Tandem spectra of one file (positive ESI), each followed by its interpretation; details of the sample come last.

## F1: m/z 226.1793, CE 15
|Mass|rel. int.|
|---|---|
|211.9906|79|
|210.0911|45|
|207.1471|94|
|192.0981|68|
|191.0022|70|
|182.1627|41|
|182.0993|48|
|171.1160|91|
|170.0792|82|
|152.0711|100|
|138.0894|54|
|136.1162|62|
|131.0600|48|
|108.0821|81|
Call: Best ion formula, uncertain: C13H24NO2+. Some main peaks are unassigned, so the spectrum may be mixed. The spectrum may be mixed. Observed at 9.4 min.

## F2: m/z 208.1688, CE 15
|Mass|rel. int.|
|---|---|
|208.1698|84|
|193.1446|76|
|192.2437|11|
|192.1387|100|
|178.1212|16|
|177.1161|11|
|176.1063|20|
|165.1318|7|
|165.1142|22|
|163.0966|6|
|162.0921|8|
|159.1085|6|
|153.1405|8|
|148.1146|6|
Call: Best ion formula, uncertain: C13H22NO+. A better scan would help confirm this. Observed at 9.4 min.

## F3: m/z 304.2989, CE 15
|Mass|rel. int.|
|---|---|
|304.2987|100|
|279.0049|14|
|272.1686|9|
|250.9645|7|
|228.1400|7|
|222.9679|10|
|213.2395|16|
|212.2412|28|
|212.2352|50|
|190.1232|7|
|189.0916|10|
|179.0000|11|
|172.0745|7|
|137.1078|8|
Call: Best ion formula, uncertain: C21H38N+. Observed at 9.6 min.

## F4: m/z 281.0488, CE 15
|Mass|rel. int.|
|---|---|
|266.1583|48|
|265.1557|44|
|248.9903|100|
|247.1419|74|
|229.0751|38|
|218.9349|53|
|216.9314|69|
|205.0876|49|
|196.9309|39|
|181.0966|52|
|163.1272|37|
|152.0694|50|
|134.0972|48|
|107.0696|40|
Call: By mass alone: 107.0696 C4H11O3+. Observed at 9.6 min.

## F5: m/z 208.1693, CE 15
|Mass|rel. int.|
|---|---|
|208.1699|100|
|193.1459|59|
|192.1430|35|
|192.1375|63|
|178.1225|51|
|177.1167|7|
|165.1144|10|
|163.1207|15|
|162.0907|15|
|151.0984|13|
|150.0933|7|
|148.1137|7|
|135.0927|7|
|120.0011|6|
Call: Best ion formula, uncertain: C13H22NO+. Confidence 0.61. Observed at 9.7 min.
Ranked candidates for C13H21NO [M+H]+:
- 16% CC(C)(C)c1ccc(O)c(C(C)(C)C)n1 (in silico)
- 84% other
Peaks:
- 208.1699: C13H22NO+ precursor
- 193.1459: C12H19NO+•
- 192.1375: C12H18NO+
- 178.1225: C11H16NO+
- 165.1144: C10H15NO+•
- 151.0984: C9H13NO+•

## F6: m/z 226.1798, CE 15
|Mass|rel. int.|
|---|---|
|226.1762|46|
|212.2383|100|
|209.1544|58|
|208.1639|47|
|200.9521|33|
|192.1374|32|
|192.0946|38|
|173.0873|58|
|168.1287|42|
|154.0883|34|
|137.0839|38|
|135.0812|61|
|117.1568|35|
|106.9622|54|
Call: Best ion formula, uncertain: C13H24NO2+. Some main peaks are unassigned, so the spectrum may be mixed. The spectrum may be mixed. Observed at 9.7 min.

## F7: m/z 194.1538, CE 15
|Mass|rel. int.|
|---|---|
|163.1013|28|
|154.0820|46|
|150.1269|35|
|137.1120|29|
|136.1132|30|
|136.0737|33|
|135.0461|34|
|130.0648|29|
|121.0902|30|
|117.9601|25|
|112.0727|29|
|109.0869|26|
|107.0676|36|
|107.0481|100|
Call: Best ion formula, uncertain: C12H20NO+. Some main peaks are unassigned, so the spectrum may be mixed. The spectrum may be mixed. Observed at 9.8 min.

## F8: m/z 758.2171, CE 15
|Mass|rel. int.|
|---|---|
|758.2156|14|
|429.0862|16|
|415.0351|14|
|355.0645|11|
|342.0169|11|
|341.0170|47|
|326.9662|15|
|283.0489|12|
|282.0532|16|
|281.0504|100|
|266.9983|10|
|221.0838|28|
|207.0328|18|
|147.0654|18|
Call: Reads as siloxane background ion. Confidence 0.95. Observed at 9.9 min.

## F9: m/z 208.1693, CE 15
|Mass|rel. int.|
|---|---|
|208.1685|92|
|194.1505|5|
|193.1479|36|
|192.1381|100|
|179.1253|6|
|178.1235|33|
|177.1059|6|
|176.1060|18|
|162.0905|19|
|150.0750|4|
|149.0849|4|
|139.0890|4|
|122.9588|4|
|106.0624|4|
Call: Best ion formula, uncertain: C13H22NO+. A better scan would help confirm this. Confidence 0.79. Observed at 10.0 min.
Peaks:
- 208.1685: C13H22NO+ precursor
- 192.1381: C12H18NO+
- 178.1235: C11H16NO+

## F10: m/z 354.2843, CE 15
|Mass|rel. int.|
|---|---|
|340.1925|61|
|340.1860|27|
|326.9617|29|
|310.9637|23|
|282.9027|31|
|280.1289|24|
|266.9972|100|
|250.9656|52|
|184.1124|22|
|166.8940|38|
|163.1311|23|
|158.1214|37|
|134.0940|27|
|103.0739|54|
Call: No confident match or formula. Observed at 10.0 min.

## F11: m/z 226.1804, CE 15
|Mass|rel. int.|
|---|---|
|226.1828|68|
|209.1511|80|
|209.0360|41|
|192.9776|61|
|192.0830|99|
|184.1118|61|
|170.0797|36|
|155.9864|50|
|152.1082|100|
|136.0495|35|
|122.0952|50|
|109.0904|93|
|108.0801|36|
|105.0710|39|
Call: By mass alone: 152.1082 C9H14NO+. Observed at 10.0 min.

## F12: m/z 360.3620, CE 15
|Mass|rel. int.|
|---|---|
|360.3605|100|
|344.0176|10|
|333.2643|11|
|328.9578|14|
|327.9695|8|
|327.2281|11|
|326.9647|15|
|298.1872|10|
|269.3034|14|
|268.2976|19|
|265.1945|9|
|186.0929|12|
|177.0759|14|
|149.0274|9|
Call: Best ion formula, uncertain: C25H46N+. The spectrum may be mixed. Observed at 10.1 min.

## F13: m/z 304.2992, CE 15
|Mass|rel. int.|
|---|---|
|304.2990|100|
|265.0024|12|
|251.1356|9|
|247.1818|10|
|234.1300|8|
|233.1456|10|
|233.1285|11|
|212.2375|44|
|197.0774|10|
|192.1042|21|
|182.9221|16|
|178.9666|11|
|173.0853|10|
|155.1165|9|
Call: [M]+ of C21H38N; a weak lead is Benzododecinium, CCCCCCCCCCCC[N+](C)(C)Cc1ccccc1 or something close to it. Observed at 10.2 min.

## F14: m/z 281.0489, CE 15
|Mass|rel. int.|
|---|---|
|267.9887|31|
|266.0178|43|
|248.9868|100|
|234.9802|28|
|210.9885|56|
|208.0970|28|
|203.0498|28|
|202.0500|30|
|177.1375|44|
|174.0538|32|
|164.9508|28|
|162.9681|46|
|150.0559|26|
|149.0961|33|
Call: No confident match or formula. Observed at 10.2 min.

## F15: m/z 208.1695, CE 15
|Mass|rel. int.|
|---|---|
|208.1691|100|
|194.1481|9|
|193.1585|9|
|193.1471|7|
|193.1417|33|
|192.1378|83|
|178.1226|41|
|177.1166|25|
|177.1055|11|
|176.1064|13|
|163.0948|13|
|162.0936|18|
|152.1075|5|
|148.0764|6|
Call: Best ion formula, uncertain: C13H22NO+. This ion alone may not settle the call. Observed at 10.2 min.

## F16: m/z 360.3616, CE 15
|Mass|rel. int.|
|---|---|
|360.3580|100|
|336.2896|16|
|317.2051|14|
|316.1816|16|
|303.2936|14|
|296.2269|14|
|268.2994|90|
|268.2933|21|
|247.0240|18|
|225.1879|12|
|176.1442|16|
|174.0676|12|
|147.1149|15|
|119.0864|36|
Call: By mass alone: 119.0864 C9H11+. Tentative formulas, best first: C25H46N+ (28% of fragment height). Observed at 10.3 min.

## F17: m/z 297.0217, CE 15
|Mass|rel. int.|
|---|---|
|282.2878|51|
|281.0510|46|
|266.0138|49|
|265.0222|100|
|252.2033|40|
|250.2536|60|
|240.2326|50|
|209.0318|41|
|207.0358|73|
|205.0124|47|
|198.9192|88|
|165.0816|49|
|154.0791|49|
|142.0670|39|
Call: Not annotated. The spectrum may be mixed. Observed at 10.4 min.

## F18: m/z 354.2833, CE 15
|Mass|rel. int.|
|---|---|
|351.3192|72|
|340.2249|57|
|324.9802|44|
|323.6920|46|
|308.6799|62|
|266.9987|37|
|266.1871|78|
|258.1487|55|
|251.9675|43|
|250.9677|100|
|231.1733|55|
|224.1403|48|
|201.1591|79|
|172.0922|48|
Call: Not annotated. Observed at 10.5 min.

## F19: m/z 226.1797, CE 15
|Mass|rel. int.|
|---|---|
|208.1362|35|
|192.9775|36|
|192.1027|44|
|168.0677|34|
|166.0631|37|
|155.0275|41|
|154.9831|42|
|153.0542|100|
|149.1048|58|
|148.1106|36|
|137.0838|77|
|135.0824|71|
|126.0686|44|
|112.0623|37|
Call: Best ion formula, uncertain: C13H24NO2+. Some main peaks are unassigned, so the spectrum may be mixed. Observed at 10.5 min.

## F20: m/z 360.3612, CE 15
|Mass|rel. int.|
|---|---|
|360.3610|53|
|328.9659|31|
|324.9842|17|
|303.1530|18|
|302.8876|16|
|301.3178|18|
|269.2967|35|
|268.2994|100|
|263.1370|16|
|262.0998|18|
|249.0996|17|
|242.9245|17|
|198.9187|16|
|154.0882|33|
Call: [M]+ of C25H46N; a weak lead is Cetalkonium, CCCCCCCCCCCCCCCC[N+](C)(C)Cc1ccccc1 or something close to it. Some main peaks are unassigned, so the spectrum may be mixed. Observed at 10.7 min.

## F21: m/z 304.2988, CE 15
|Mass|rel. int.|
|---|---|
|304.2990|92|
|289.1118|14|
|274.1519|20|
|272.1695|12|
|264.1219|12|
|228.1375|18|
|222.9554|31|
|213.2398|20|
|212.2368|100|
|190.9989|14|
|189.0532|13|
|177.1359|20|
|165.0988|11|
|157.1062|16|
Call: [M]+ of C21H38N; a weak lead is Benzododecinium, CCCCCCCCCCCC[N+](C)(C)Cc1ccccc1 or something close to it. Some main peaks are unassigned, so the spectrum may be mixed. Observed at 10.7 min.

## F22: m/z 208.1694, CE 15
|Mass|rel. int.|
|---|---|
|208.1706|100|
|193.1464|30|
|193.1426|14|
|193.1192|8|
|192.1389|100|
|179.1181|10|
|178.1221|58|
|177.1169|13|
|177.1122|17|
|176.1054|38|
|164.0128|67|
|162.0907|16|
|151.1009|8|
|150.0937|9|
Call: Best ion formula, uncertain: C13H22NO+. Confidence 0.66. Observed at 10.8 min.
Peaks:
- 208.1706: C13H22NO+ precursor
- 193.1464: C12H19NO+•
- 192.1389: C12H18NO+
- 178.1221: C11H16NO+

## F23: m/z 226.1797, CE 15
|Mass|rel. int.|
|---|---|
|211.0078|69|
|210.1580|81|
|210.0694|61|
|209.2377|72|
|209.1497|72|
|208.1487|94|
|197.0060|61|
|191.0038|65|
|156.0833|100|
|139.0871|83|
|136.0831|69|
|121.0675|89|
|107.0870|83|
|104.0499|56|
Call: Best ion formula, uncertain: C13H24NO2+. Some main peaks are unassigned, so the spectrum may be mixed. Observed at 10.8 min.

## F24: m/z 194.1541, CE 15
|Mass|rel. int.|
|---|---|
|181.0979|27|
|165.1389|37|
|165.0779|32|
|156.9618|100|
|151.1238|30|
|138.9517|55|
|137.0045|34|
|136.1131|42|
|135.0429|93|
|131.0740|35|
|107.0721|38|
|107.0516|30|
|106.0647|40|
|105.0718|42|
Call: By mass alone: 165.1389 C10H17N2+, 151.1238 C9H15N2+, 136.1131 C9H14N+, 106.0647 C7H8N+. The spectrum may be mixed. Observed at 10.9 min.

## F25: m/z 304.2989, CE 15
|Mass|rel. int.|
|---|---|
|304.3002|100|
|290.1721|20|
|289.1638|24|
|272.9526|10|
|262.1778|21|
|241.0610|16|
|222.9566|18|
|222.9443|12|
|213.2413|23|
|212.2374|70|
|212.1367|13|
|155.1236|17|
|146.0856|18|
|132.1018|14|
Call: [M]+ of C21H38N; a weak lead is Benzododecinium, CCCCCCCCCCCC[N+](C)(C)Cc1ccccc1 or something close to it. Some main peaks are unassigned, so the spectrum may be mixed. Observed at 11.0 min.

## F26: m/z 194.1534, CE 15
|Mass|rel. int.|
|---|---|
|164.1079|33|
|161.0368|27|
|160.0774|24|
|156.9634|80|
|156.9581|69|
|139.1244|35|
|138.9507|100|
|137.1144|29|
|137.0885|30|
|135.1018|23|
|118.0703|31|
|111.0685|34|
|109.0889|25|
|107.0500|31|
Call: Best ion formula, uncertain: C12H20NO+. Some main peaks are unassigned, so the spectrum may be mixed. The spectrum may be mixed. Observed at 11.1 min.

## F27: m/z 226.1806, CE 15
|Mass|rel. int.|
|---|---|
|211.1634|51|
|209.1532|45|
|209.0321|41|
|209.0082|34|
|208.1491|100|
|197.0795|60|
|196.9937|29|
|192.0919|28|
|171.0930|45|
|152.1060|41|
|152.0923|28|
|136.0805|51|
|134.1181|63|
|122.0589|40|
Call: Best ion formula, uncertain: C13H24NO2+. A better scan would help confirm this. Some main peaks are unassigned, so the spectrum may be mixed. Observed at 11.1 min.

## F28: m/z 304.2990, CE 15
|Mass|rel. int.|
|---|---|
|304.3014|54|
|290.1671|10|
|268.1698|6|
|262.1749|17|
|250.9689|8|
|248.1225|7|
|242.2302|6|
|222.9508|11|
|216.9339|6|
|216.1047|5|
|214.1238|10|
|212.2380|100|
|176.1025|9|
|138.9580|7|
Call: [M]+ of C21H38N; a weak lead is Benzododecinium, CCCCCCCCCCCC[N+](C)(C)Cc1ccccc1 or something close to it. Confidence 0.56. Observed at 11.3 min.
Ranked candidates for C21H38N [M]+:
- 56% Benzododecinium, CCCCCCCCCCCC[N+](C)(C)Cc1ccccc1
- 44% other
Peaks:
- 304.3014: C21H38N+ precursor
- 212.2380: C14H30N+

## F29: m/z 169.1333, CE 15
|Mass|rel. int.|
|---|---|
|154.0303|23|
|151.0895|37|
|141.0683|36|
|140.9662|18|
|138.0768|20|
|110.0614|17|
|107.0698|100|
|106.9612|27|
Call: Precursor loses C3H9N to 110.0614. By mass alone: 110.0614 C6H8NO+. Observed at 11.3 min.

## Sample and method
MS platform: Waters SYNAPT G2-S
